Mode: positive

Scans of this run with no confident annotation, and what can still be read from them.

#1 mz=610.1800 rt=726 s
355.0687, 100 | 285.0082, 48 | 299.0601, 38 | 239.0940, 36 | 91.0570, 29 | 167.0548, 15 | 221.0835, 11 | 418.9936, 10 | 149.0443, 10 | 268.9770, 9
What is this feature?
Reads as siloxane background ion. Estimated probability 0.95.

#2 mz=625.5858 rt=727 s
308.2932, 100 "C20H38NO+" | 589.5645, 38 "C38H73N2O2+ loss of 2 H2O" | 307.3092, 37 "C20H39N2+" | 325.3199, 27 "C20H41N2O+"
What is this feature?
[M+H]+ of C38H76N2O4; a weak lead is CCCCCCC(O)CCCCCCCCCCC(=O)NCCNC(=O)CCCCCCCCCCC(O)CCCCCC or something close to it. Class: Fatty Acyls. Estimated probability 0.55.
Structure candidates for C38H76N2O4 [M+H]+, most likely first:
  55% CCCCCCC(O)CCCCCCCCCCC(=O)NCCNC(=O)CCCCCCCCCCC(O)CCCCCC
  45% not listed

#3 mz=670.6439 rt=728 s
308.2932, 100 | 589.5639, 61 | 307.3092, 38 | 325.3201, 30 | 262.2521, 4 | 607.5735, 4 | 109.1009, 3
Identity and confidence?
Tentative formulas, best first: C40H84N3O4+, score 0.10.

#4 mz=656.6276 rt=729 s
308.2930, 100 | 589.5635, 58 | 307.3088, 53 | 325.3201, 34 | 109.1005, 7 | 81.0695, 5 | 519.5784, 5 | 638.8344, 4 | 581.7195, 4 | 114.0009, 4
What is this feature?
Low-mass fragments fit 109.1005 C8H13+, 81.0695 C6H9+.

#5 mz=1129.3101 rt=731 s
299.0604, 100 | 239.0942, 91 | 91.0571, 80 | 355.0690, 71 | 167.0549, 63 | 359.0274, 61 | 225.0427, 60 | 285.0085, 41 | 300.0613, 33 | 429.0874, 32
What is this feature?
Reads as siloxane background ion. Estimated probability 0.95.

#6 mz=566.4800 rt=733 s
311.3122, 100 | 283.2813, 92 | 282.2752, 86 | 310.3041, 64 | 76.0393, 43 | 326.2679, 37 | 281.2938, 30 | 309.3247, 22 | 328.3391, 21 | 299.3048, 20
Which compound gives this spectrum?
Low-mass fragments fit 76.0393 C2H6NO2+.

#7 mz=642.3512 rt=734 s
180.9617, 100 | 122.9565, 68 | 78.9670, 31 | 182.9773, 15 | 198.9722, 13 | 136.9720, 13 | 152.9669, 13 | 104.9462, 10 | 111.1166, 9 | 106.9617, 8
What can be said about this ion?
Low-mass fragments fit 111.1166 C8H15+.

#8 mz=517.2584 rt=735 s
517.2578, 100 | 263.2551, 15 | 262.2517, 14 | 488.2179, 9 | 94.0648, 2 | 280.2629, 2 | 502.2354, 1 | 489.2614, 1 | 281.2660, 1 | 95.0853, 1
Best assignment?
Ion formula probably C33H33N4O2+.
